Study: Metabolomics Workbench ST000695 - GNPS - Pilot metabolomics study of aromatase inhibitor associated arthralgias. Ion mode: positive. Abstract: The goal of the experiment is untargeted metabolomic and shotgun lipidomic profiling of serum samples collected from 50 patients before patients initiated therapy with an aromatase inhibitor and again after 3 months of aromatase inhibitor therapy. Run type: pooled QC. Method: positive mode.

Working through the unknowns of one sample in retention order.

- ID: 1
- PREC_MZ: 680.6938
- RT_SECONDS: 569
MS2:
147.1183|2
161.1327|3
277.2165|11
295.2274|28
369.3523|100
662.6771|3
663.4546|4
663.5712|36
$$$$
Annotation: Tentative composition C44H90NO3+. A better scan would help confirm this.
Peak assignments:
- 369.3523 = C27H45+

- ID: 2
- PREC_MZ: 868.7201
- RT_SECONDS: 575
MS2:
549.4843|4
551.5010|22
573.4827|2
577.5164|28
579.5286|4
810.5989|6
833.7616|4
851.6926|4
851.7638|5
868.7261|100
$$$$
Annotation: Tentative composition C55H96NO6+.

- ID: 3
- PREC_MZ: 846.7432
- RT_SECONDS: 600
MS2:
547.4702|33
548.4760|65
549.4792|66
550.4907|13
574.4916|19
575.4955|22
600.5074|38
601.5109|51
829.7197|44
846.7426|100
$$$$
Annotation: The ion is C53H98NO6+. Likely class: Glycerolipids. What was isolated is the M+2 isotope of that ion.

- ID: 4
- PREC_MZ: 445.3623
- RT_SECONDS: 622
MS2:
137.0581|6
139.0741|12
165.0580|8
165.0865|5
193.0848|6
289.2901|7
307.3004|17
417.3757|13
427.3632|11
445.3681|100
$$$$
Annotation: No confident match or formula.

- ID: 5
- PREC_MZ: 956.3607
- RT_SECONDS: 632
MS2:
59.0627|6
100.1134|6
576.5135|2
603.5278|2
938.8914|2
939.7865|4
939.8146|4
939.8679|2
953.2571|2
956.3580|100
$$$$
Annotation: Low-mass fragments fit 100.1134 C6H14N+.

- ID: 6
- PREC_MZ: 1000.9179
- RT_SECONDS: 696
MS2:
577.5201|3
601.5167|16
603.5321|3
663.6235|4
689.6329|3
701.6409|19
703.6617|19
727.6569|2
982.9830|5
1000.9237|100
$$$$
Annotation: Tentative composition C64H122NO6+. This spectrum alone may not be enough to confirm it.
Peak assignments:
- 1000.9237 = precursor
- 727.6569 = C48H87O4+
- 703.6617 = C46H87O4+
- 689.6329 = C44H83NO4+•
- 603.5321 = C39H71O4+
- 601.5167 = C39H69O4+
- 577.5201 = C37H69O4+

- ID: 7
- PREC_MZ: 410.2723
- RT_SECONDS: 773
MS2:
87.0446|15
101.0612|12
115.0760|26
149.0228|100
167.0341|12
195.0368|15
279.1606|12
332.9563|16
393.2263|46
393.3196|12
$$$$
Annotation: Low-mass fragments fit 101.0612 C5H9O2+, 87.0446 C4H7O2+.

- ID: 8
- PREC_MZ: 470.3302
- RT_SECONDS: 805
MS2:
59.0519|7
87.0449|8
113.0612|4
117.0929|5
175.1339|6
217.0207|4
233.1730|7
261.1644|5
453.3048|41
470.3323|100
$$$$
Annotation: Neutral losses: NH3 to 453.3048. Low-mass fragments fit 113.0612 C6H9O2+, 87.0449 C4H7O2+.

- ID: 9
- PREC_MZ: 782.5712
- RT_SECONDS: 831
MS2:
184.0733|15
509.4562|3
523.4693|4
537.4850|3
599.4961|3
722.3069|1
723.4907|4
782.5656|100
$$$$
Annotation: Tentative composition C44H81NO8P+.
Peak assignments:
- 782.5656 = precursor
- 509.4562 = C32H61O4+
- 184.0733 = C5H15NO4P+

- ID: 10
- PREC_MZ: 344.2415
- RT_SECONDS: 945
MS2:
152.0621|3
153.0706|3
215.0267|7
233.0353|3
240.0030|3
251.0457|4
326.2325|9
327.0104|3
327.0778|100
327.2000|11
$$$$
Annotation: Tentative composition C18H34NO5+. This spectrum alone may not be enough to confirm it. Much of the strong signal is not assigned to this ion.

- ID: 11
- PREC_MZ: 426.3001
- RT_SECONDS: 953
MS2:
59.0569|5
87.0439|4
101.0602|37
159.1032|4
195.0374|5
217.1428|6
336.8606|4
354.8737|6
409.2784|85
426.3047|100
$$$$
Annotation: Neutral losses: NH3 to 409.2784. Ranked ion formulas (unconfirmed): C27H40NO3+, score 0.58. Top candidate: [M+H]+ of C27H39NO3. If C27H40NO3+: main product ions: 409.2784 C27H37O3+, 159.1032 C8H15O3+, 101.0602 C5H9O2+, 87.0439 C4H7O2+.

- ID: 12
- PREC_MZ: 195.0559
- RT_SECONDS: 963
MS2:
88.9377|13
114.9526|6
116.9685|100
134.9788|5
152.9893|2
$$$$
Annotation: Likely inorganic or metal-containing ion.

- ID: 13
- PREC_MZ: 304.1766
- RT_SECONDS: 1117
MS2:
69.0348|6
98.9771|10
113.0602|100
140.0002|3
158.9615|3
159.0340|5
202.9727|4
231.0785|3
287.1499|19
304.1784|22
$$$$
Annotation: Low-mass fragments fit 69.0348 C4H5O+. Ranked ion formulas (unconfirmed): C14H26NO6+, score 0.26.
